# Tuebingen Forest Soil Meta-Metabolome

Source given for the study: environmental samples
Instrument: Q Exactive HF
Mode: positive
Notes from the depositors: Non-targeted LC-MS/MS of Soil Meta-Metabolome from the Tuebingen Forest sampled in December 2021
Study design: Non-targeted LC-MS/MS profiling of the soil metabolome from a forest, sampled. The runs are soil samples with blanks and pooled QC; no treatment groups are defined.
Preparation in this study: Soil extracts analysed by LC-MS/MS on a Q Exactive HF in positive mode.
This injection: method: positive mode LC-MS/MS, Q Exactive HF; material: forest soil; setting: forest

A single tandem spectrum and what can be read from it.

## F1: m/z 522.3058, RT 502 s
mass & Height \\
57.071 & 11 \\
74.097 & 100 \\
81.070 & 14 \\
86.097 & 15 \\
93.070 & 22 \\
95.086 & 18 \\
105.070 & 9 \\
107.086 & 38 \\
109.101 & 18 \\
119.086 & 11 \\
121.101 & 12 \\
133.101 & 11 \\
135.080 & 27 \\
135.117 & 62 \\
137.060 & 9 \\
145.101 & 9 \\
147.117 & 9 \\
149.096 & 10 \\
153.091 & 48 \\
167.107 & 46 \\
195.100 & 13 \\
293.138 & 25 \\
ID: Tentative composition C28H44NO8+.
Peaks:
  57.071 = C4H9+
  74.097 = C4H12N+
  81.070 = C6H9+
  86.097 = C5H12N+
  93.070 = C7H9+
  95.086 = C7H11+
  105.070 = C8H9+
  107.086 = C8H11+
  109.101 = C8H13+
  119.086 = C9H11+
  135.080 = C9H11O+
  137.060 = C8H9O2+
  153.091 = C9H13O2+
  167.107 = C10H15O2+
  293.138 = C16H21O5+
